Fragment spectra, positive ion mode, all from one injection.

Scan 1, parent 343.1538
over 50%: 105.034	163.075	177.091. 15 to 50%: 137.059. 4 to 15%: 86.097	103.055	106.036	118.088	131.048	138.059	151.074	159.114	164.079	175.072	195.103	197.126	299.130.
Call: [M+H]+ of C20H22O5; a weak lead is Di(propylene glycol) dibenzoate, CC(COCC(C)OC(=O)c1ccccc1)OC(=O)c1ccccc1 or something close to it. Confidence 0.51. Retention 4.0 min.
Chance of each structure for C20H22O5 [M+H]+: 38% Di(propylene glycol) dibenzoate, CC(COCC(C)OC(=O)c1ccccc1)OC(=O)c1ccccc1 | 21% 2-(2-benzoyloxypropoxy)propyl benzoate, CC(COC(=O)c1ccccc1)OCC(C)OC(=O)c1ccccc1 | 7% 3-(3-benzoyloxypropoxy)propyl benzoate, O=C(OCCCOCCCOC(=O)c1ccccc1)c1ccccc1 | 34% none of these

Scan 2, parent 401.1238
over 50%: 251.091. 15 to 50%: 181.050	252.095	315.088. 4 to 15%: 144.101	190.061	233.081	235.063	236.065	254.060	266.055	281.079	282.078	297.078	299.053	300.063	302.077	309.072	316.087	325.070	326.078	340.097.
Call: No formula scored well. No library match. Retention 3.8 min.

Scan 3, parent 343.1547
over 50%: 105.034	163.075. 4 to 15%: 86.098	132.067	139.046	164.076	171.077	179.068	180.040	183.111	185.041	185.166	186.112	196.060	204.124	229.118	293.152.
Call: [M+H]+ of C20H22O5; a weak lead is Di(propylene glycol) dibenzoate, CC(COCC(C)OC(=O)c1ccccc1)OC(=O)c1ccccc1 or something close to it. Confidence 0.51. Retention 0.7 min.
Chance of each structure for C20H22O5 [M+H]+: 31% Di(propylene glycol) dibenzoate, CC(COCC(C)OC(=O)c1ccccc1)OC(=O)c1ccccc1 | 21% 2-(2-benzoyloxypropoxy)propyl benzoate, CC(COC(=O)c1ccccc1)OCC(C)OC(=O)c1ccccc1 | 8% 3-(3-benzoyloxypropoxy)propyl benzoate, O=C(OCCCOCCCOC(=O)c1ccccc1)c1ccccc1 | 40% none of these

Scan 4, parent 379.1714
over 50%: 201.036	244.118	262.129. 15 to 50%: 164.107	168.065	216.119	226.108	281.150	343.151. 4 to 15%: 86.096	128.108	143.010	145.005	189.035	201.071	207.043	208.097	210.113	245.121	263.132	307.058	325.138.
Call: Precursor loses 2 H2O to 343.151. Ion formula probably C15H27N2O9+. This ion alone may not settle the call. Confidence 0.61. Retention 0.5 min.

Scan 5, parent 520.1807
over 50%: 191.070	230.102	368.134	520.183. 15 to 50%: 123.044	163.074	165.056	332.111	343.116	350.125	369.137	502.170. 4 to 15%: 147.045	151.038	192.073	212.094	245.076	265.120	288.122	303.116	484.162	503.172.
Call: Precursor loses H2O to 502.170. Likely formula C25H29NO11 ([M+H]+, ion C25H30NO11+). Confidence 0.87. Retention 3.0 min.

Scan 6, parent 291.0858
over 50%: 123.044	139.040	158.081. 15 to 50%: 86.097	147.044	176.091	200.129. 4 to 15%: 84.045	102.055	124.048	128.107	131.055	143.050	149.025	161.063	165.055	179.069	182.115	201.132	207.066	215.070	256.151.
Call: Fragments with one fitting formula: 158.081 C7H12NO3+, 139.040 C7H7O3+, 123.044 C7H7O2+. No formula scored well. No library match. Retention 3.1 min.

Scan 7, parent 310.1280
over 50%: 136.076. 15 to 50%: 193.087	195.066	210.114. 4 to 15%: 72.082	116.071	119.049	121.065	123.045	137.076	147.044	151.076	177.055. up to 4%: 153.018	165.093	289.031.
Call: Likely formula C15H19NO6 ([M+H]+, ion C15H20NO6+). Class: Carboxylic acids and derivatives. Confidence 0.74. Retention 3.6 min.

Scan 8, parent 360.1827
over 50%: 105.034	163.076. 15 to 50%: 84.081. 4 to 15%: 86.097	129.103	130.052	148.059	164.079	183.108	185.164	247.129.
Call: [M+NH4]+ of C20H22O5; best candidate, uncertain: Di(propylene glycol) dibenzoate, CC(COCC(C)OC(=O)c1ccccc1)OC(=O)c1ccccc1. Class: Benzene and substituted derivatives. Confidence 0.60. Retention 0.8 min.
Chance of each structure for C20H22O5 [M+NH4]+: 60% Di(propylene glycol) dibenzoate, CC(COCC(C)OC(=O)c1ccccc1)OC(=O)c1ccccc1 | 14% 2-(2-benzoyloxypropoxy)propyl benzoate, CC(COC(=O)c1ccccc1)OCC(C)OC(=O)c1ccccc1 | 6% 2-(1-benzoyloxypropan-2-yloxy)propyl benzoate, CC(COC(=O)c1ccccc1)OC(C)COC(=O)c1ccccc1 | 4% 3-(3-benzoyloxypropoxy)propyl benzoate, O=C(OCCCOCCCOC(=O)c1ccccc1)c1ccccc1 | 16% none of these

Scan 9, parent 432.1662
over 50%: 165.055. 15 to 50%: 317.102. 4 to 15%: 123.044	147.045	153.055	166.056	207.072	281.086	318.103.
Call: Ion formula probably C22H26NO8+. Confidence 0.81. Retention 2.2 min.

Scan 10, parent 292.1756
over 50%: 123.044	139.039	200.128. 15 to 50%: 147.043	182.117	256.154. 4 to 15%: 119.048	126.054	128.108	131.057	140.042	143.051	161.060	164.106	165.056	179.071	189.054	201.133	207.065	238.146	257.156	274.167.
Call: Precursor loses 2 H2O to 256.154. Likely formula C13H25NO6 ([M+H]+, ion C13H26NO6+). Confidence 0.76. Retention 3.1 min.

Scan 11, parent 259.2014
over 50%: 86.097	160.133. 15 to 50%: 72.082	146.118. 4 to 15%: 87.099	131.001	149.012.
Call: Fragments with one fitting formula: 160.133 C8H18NO2+, 86.097 C5H12N+. Commonly read as 86.097 (leucine or isoleucine immonium), though other structures fit. No formula scored well. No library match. Retention 4.0 min.

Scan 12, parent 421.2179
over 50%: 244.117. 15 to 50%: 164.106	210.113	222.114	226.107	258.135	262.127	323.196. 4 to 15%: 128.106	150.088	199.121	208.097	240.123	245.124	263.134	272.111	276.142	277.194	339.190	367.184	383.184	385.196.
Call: Precursor loses 2 H2O to 385.196. Ion formula probably C18H33N2O9+. Confidence 0.57. Retention 3.2 min.

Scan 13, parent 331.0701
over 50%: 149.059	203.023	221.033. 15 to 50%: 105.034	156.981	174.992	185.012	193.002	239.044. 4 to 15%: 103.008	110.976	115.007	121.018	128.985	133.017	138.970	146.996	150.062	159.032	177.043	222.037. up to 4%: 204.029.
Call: Likely calcium adduct ion: CaC12H19O8+. Confidence 0.59. Retention 1.6 min.

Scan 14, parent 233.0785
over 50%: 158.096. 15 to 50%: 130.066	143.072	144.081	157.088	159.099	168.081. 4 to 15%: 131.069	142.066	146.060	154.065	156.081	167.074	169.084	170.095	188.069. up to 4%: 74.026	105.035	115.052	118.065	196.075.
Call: Fragments with one fitting formula: 156.081 C11H10N+. No formula scored well. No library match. Retention 1.8 min.

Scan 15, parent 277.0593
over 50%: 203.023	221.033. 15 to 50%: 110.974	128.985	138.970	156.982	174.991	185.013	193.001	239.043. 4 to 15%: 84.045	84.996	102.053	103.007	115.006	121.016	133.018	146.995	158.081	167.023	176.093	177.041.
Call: Reads as metal adduct ion. Confidence 0.82. Retention 1.6 min.

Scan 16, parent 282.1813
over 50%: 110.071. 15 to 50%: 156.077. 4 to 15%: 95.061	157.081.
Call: [M+H]+ of C14H23N3O3; probably 3-(1H-imidazol-5-yl)-2-(octanoylamino)propanoic acid, CCCCCCCC(=O)NC(Cc1cnc[nH]1)C(=O)O or a near isomer. Class: Carboxylic acids and derivatives. Confidence 0.90. Retention 4.0 min.
Chance of each structure for C14H23N3O3 [M+H]+: 18% 3-(1H-imidazol-5-yl)-2-(octanoylamino)propanoic acid, CCCCCCCC(=O)NC(Cc1cnc[nH]1)C(=O)O | 82% none of these

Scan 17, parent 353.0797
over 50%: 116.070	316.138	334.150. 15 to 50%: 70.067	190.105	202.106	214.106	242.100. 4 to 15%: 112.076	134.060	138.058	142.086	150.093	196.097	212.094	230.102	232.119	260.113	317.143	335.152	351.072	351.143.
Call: Fragments with one fitting formula: 142.086 C7H12NO2+, 116.070 C5H10NO2+, 112.076 C6H10NO+. No formula scored well. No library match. Retention 0.2 min.

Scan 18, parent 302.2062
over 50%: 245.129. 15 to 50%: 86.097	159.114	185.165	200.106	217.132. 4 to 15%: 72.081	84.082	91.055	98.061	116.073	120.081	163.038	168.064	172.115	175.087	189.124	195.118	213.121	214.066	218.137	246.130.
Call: Ion formula probably C14H28N3O4+. Retention 0.9 min.

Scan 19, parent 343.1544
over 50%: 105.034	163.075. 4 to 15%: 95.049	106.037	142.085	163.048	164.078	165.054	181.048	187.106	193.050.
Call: [M+H]+ of C20H22O5; probably Di(propylene glycol) dibenzoate, CC(COCC(C)OC(=O)c1ccccc1)OC(=O)c1ccccc1 or a near isomer. Class: Benzene and substituted derivatives. Confidence 0.82. Retention 2.7 min.
Chance of each structure for C20H22O5 [M+H]+: 30% Di(propylene glycol) dibenzoate, CC(COCC(C)OC(=O)c1ccccc1)OC(=O)c1ccccc1 | 11% 2-(2-benzoyloxypropoxy)propyl benzoate, CC(COC(=O)c1ccccc1)OCC(C)OC(=O)c1ccccc1 | 10% 3-(3-benzoyloxypropoxy)propyl benzoate, O=C(OCCCOCCCOC(=O)c1ccccc1)c1ccccc1 | 9% 2-(1-benzoyloxypropan-2-yloxy)propyl benzoate, CC(COC(=O)c1ccccc1)OC(C)COC(=O)c1ccccc1 | 40% none of these

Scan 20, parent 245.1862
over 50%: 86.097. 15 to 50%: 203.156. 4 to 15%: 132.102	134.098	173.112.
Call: Likely formula C12H24N2O3 ([M+H]+, ion C12H25N2O3+). Class: Carboxylic acids and derivatives. Confidence 0.85. Retention 3.0 min.
Chance of each structure for C12H24N2O3 [M+H]+: 30% Leucylleucine, CC(C)CC(N)C(=O)NC(CC(C)C)C(=O)O | 9% H-Leu-Ile-OH, CCC(C)C(NC(=O)C(N)CC(C)C)C(=O)O | 5% H-Ile-Leu-OH, CCC(C)C(N)C(=O)NC(CC(C)C)C(=O)O | 56% none of these

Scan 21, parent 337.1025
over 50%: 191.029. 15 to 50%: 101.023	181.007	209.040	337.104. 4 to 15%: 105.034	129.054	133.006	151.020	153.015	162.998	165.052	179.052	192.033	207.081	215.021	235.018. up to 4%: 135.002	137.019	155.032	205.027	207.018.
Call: Fragments with one fitting formula: 129.054 C6H9O3+, 101.023 C4H5O3+. No formula scored well. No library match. Retention 1.6 min.

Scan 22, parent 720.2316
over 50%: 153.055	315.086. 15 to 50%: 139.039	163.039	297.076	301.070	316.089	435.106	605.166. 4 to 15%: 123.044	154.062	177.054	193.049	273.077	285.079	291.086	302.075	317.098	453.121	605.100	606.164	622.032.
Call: Ion formula probably C37H38NO14+. Confidence 0.74. Retention 2.1 min.

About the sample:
Source given for the study: food metagenome
Instrument: maXis
Study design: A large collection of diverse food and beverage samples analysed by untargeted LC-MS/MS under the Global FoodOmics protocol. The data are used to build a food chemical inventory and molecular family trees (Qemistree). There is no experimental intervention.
Material: Lorimar 2014 80% Sangiovese, 15% Merlot, 5 % Cabernet Sauvignon-15.3% ABV
Method: dilution 1x
Dataset: GFOP - subsets - Qemistree
